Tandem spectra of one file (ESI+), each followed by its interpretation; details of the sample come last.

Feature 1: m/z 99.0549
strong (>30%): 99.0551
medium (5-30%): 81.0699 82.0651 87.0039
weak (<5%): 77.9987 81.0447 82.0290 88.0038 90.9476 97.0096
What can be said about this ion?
C4H7N2O+; most likely C4H6N2O as [M+H]+. No structure assigned. RT 251 s.

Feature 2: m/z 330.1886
strong (>30%): 113.0594 [C6H9O2+] 253.1437 [C14H21O4+] 274.1794
medium (5-30%): 81.0701 [C6H9+] 138.1274 [C9H16N+] 270.1679 273.1721
weak (<5%): 86.9491 87.9106 92.9567 109.0846 121.1011 [C9H13+] 179.1432 221.7809
What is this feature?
Tentative composition C16H28NO6+. This ion alone may not settle the call. RT 237 s.

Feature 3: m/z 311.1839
strong (>30%): 209.1168 [C12H17O3+] 237.1117 [C13H17O4+]
medium (5-30%): 153.0543 [C8H9O3+] 255.1221 [C13H19O5+] 293.1742 [C17H25O4+] 311.1807
weak (<5%): 111.0439 181.0493 [C9H9O4+] 181.1218 191.1063 [C12H15O2+]
Annotation?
C17H27O5+; most likely C17H26O5 as [M+H]+. No structure assigned. RT 253 s.

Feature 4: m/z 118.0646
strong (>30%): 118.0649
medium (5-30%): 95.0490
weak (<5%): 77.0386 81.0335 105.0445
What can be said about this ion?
Tentative composition C8H8N+. RT 272 s.

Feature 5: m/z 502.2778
strong (>30%): 88.0756 119.0854 [C9H11+] 254.9890
medium (5-30%): 193.1226 [C12H17O2+] 250.0813 319.2010 485.0703
weak (<5%): 135.0803
Best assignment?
Composition C28H40NO7+; not identified further. Likely class: Benzene and substituted derivatives. A better scan would help confirm this. RT 271 s.

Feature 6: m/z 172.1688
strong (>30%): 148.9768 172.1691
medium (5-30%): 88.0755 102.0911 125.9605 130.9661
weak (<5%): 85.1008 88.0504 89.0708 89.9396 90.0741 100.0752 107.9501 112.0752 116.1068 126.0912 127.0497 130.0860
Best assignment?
C10H22NO+; most likely C10H21NO as [M+H]+. No structure assigned. RT 246 s.

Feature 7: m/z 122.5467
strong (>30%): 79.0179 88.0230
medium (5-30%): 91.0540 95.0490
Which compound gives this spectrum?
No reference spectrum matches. No formula scored well. RT 239 s.

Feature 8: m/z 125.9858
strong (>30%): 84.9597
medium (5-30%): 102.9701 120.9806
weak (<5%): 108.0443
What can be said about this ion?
Likely calcium adduct ion: CaC3H4NO2+. RT 255 s.

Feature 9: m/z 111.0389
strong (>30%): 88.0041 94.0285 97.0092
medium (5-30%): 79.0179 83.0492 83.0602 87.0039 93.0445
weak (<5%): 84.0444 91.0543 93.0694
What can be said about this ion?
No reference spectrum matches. No formula scored well. RT 238 s.

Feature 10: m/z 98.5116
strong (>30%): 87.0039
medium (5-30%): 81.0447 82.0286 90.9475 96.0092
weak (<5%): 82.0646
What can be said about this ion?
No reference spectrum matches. No formula scored well. RT 237 s.

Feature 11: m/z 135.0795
strong (>30%): 107.0853 [C8H11+]
medium (5-30%): 91.0540 [C7H7+] 105.0697 [C8H9+] 135.0801 [C9H11O+ precursor]
weak (<5%): 79.0542 109.0646 [C7H9O+]
What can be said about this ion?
C9H11O+; most likely C9H10O as [M+H]+. No structure assigned. Likely class: Benzene and substituted derivatives. RT 268 s.
Possible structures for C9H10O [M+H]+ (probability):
3,4-Dimethylbenzaldehyde, Cc1ccc(C=O)cc1C: 15%
2,4-Dimethylbenzaldehyde, Cc1ccc(C=O)c(C)c1: 7%
3,5-Dimethylbenzaldehyde, Cc1cc(C)cc(C=O)c1: 4%
other: 74%

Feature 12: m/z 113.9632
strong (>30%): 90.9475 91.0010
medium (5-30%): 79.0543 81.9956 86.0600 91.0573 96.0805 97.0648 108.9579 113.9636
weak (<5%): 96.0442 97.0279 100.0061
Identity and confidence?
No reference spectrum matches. No formula scored well. RT 267 s.

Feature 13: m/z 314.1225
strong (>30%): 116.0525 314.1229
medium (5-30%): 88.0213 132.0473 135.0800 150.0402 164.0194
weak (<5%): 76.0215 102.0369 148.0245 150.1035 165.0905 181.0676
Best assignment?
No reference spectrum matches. Candidate ion formulas, none certain: C15H24NO2S2+, score 0.60. If right, neutral C15H23NO2S2, [M+H]+. Under C15H24NO2S2+: fragments: 181.0676 C10H13OS+, 165.0905 C10H13O2+, 164.0194 C5H10NOS2+, 150.0402 C5H12NS2+, 135.0800 C9H11O+, 132.0473 C5H10NOS+, 116.0525 C5H10NS+, 88.0213 C3H6NS+. RT 242 s.

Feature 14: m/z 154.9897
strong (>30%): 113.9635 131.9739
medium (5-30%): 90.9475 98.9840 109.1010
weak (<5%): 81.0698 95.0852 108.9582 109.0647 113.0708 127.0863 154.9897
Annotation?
Reads as inorganic or metal-containing ion. RT 262 s.

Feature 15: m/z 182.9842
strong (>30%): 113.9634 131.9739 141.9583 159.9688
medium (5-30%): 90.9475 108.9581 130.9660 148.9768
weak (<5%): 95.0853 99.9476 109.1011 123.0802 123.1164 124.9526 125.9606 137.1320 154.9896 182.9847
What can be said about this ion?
Reads as inorganic or metal-containing ion. RT 240 s.

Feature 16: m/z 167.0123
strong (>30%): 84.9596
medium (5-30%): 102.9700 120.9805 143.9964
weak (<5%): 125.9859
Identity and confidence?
Reads as inorganic or metal-containing ion. RT 239 s.

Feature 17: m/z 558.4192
strong (>30%): 117.0906 [C6H13O2+] 175.1324 [C9H19O3+]
medium (5-30%): 99.0802 [C6H11O+] 101.0957 [C6H13O+] 115.0750 [C6H11O2+] 233.1741 [C12H25O4+] 291.2148 [C15H31O5+]
weak (<5%): 97.0646 157.1220 [C9H17O2+] 447.3473 541.3922 [C27H57O10+]
What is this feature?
Tentatively PPG (9), CC(O)COC(C)COC(C)COC(C)COC(C)COC(C)COC(C)COC(C)COC(C)CO (C27H56O10, [M+NH4]+). Likely class: Organooxygen compounds. RT 241 s.
Possible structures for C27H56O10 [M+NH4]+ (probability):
PPG (9), CC(O)COC(C)COC(C)COC(C)COC(C)COC(C)COC(C)COC(C)COC(C)CO: 67%
other: 33%

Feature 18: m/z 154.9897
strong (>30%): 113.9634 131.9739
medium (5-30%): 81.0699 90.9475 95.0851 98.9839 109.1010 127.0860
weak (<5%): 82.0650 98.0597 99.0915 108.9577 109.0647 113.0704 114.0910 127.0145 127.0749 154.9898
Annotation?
Reads as inorganic or metal-containing ion. RT 242 s.

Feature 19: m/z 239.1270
strong (>30%): 137.0595 [C8H9O2+] 165.0544 [C9H9O3+] 193.1219 [C12H17O2+] 211.1324 [C12H19O3+] 221.1169 [C13H17O3+]
medium (5-30%): 81.0699 [C6H9+] 95.0853 [C7H11+] 107.0855 [C8H11+] 109.1013 [C8H13+] 121.1010 [C9H13+] 123.1165 [C9H15+] 133.1009 [C10H13+] 135.0801 [C9H11O+] 147.1164 [C11H15+] 183.0652 [C9H11O4+] 203.1795 221.1889 239.1263 [C13H19O4+ precursor]
Which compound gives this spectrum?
C13H19O4+; most likely C13H18O4 as [M+H]+. No structure assigned. A better scan would help confirm this. RT 286 s.

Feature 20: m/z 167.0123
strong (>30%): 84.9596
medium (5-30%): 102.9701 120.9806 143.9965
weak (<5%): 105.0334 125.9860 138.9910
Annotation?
Reads as inorganic or metal-containing ion. RT 276 s.

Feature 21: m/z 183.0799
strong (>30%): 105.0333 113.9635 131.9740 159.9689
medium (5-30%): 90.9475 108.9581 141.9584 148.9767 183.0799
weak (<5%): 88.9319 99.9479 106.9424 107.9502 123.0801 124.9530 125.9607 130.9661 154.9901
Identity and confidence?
[M+H]+ of C13H10O, probably Benzophenone, O=C(c1ccccc1)c1ccccc1. Some main peaks are unassigned, so the spectrum may be mixed. RT 262 s.

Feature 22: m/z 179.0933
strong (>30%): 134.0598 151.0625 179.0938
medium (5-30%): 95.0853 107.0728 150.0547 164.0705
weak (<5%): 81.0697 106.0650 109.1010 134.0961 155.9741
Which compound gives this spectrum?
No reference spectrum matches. No formula scored well. Mass differences fit C2H4 to 151.0625. RT 258 s.

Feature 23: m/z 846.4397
strong (>30%): 119.0853 [C9H11+]
medium (5-30%): 135.0801 [C9H11O+] 281.1373 [C15H21O5+] 415.2109 [C24H31O6+]
weak (<5%): 107.0853 [C8H11+] 129.0544 147.0647
What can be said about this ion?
Tentative composition C48H64NO12+. This ion alone may not settle the call. RT 270 s.

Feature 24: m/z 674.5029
strong (>30%): 117.0908 [C6H13O2+] 175.1326 [C9H19O3+]
medium (5-30%): 99.0803 [C6H11O+] 101.0960 [C6H13O+] 115.0752 [C6H11O2+] 233.1744 [C12H25O4+]
weak (<5%): 81.0700 87.0441 97.0646 157.1223 [C9H17O2+] 159.1378 291.2155 447.3449
Identity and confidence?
[M+NH4]+ of C33H68O12, probably PPG (11), CC(O)COC(C)COC(C)COC(C)COC(C)COC(C)COC(C)COC(C)COC(C)COC(C)COC(C)CO. Likely class: Organooxygen compounds. RT 275 s.
Possible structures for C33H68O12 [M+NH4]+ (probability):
PPG (11), CC(O)COC(C)COC(C)COC(C)COC(C)COC(C)COC(C)COC(C)COC(C)COC(C)COC(C)CO: 71%
other: 29%

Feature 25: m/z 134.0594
strong (>30%): 134.0600 [C8H8NO+ precursor]
medium (5-30%): 79.0542 [C6H7+] 106.0650 [C7H8N+]
weak (<5%): 91.0540 [C7H7+] 91.1021 106.0719 120.9587 121.9661 124.0766
What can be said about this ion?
C8H8NO+; most likely C8H7NO as [M+H]+. No structure assigned. RT 258 s.
Possible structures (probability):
1,5-dihydrocyclopenta[b]pyridin-4-one, O=c1cc[nH]c2c1CC=C2 as [M+H]+: 12%
2-Amino-3-methylbenzoic acid, Cc1cccc(C(=O)O)c1N as [M+H-H2O]+: 5%
N-Methylanthranilic Acid, CNc1ccccc1C(=O)O as [M+H-H2O]+: 3%
other: 80%

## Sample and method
Sample origin: Homo sapiens
Acquired on: Q Exactive
Preparation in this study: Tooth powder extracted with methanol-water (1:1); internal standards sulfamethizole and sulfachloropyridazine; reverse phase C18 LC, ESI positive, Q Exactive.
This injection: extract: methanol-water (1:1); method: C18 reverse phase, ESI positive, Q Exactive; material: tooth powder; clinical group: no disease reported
Data set: phase2 1000 teeth
Keywords: Teeth, Stains
Accession: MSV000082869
